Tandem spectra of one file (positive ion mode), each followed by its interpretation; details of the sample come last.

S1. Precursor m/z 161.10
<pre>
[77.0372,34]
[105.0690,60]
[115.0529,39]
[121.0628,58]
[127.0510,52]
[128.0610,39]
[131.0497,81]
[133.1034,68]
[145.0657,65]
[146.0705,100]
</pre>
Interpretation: Unassigned. It comes off at 14.2 min.

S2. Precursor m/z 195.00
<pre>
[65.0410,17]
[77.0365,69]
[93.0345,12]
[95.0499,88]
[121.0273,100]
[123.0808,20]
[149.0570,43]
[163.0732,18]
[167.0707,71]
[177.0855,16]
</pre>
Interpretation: No annotation. It comes off at 14.2 min.

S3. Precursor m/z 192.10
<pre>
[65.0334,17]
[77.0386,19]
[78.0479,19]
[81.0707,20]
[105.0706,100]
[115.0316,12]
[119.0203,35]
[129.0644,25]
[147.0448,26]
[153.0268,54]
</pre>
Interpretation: Fragments with one fitting formula: 77.0386 C6H5+. It comes off at 14.2 min.

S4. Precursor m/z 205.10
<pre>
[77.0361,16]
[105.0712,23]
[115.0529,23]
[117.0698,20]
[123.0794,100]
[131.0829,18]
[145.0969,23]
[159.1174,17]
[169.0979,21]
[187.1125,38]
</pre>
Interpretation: Fragments with one fitting formula: 145.0969 C6H13N2O2+, 117.0698 C9H9+. It comes off at 14.2 min.

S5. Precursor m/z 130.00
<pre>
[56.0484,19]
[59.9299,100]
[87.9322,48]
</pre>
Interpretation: Likely inorganic or metal-containing ion. A better scan would help confirm this. (p = 0.78). It comes off at 14.3 min.

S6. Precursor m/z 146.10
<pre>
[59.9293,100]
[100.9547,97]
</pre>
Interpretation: Likely inorganic or metal-containing ion. A better scan would help confirm this. (p = 0.78). It comes off at 14.3 min.

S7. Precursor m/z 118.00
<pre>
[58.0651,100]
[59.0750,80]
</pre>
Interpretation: Likely inorganic or metal-containing ion. A better scan would help confirm this. (p = 0.78). It comes off at 14.4 min.

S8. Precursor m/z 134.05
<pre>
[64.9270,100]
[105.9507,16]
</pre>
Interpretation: Likely inorganic or metal-containing ion. (p = 0.80). It comes off at 14.4 min.

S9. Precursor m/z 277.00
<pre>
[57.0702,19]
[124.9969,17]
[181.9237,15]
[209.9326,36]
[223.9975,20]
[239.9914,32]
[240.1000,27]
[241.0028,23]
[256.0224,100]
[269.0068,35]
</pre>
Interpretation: Fragments with one fitting formula: 57.0702 C4H9+. It comes off at 14.4 min.

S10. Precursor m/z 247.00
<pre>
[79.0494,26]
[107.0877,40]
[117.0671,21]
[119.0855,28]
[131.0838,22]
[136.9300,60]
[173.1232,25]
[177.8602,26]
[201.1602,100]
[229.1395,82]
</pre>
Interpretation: Likely inorganic or metal-containing ion. A better scan would help confirm this. (p = 0.78). It comes off at 14.5 min.

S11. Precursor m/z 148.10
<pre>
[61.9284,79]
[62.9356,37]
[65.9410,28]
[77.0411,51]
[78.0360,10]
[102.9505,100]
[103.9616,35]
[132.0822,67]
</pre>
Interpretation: Likely inorganic or metal-containing ion. A better scan would help confirm this. (p = 0.78). It comes off at 14.5 min.

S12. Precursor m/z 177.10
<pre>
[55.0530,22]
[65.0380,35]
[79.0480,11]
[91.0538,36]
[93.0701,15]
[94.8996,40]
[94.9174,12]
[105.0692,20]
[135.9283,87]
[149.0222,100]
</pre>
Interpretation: Fragments with one fitting formula: 93.0701 C7H9+, 91.0538 C7H7+. Possible markers: 91.0538 (benzyl or tropylium). It comes off at 14.5 min.

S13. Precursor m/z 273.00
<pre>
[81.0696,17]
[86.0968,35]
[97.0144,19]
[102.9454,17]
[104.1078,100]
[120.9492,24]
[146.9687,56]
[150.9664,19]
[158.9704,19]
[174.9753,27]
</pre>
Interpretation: Likely inorganic or metal-containing ion. A better scan would help confirm this. (p = 0.78). It comes off at 14.5 min.

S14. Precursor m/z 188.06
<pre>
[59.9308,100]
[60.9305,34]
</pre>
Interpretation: Likely inorganic or metal-containing ion. A better scan would help confirm this. (p = 0.78). It comes off at 14.6 min.

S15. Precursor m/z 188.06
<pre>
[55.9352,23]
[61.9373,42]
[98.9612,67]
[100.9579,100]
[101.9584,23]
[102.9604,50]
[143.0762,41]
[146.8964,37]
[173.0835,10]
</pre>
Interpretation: Likely inorganic or metal-containing ion. A better scan would help confirm this. (p = 0.78). It comes off at 14.7 min.

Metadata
Species: Mus musculus
MS platform: ABI Sciex 5600 TripleTOF
Preparation in this study: Serum extracted with 4 volumes cold methanol with deuterated internal standards, dried, redissolved in 10% acetonitrile; reversed-phase UPLC BEH C18, ABI Sciex 5600 TripleTOF.
Sample: treatment: none (chow diet); genotype: wild type; material: serum; chromatography: Reversed phase; ACQUITY UPLC BEH C18 (100 x 2.1mm,1.7um)
Dataset: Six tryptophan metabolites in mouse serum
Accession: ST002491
